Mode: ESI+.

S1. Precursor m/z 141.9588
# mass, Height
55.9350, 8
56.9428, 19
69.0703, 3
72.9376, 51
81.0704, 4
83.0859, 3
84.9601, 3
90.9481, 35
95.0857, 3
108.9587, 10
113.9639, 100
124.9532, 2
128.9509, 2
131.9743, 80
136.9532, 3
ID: Likely inorganic or metal-containing ion. Retention time: 6.2 min.

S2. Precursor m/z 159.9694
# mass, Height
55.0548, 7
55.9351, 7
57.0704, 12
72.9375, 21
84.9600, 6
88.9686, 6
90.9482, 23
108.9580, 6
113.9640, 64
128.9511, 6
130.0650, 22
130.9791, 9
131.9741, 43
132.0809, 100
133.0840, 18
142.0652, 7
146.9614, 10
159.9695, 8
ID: Likely inorganic or metal-containing ion. Retention time: 6.2 min.

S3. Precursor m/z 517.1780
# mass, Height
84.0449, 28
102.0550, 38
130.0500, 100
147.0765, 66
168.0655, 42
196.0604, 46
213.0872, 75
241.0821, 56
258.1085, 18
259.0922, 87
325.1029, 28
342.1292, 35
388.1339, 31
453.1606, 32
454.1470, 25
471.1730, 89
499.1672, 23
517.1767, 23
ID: Best ion formula, uncertain: C20H29N4O12+. Class: Carboxylic acids and derivatives. Retention time: 6.2 min.
Assigned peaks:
m/z 517.1767 C20H29N4O12+ (precursor)
m/z 499.1672 C20H27N4O11+ (loss of H2O)
m/z 471.1730 C19H27N4O10+ (loss of CH2O2)
m/z 454.1470 C19H24N3O10+ (loss of CH5NO2)
m/z 453.1606 C16H27N3O12+•
m/z 342.1292 C14H20N3O7+
m/z 325.1029 C14H17N2O7+
m/z 259.0922 C10H15N2O6+
m/z 258.1085 C10H16N3O5+
m/z 241.0821 C10H13N2O5+
m/z 213.0872 C9H13N2O4+
m/z 196.0604 C9H10NO4+
m/z 168.0655 C8H10NO3+
m/z 147.0765 C5H11N2O3+
m/z 130.0500 C5H8NO3+
m/z 102.0550 C4H8NO2+
m/z 84.0449 C4H6NO+

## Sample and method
Source: Pavona decussata
Instrument: ThermoTM Q-ExactiveTM mass spectrometer
Preparation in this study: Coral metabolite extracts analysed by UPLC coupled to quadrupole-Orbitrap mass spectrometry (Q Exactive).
Sample: material: coral
Dataset: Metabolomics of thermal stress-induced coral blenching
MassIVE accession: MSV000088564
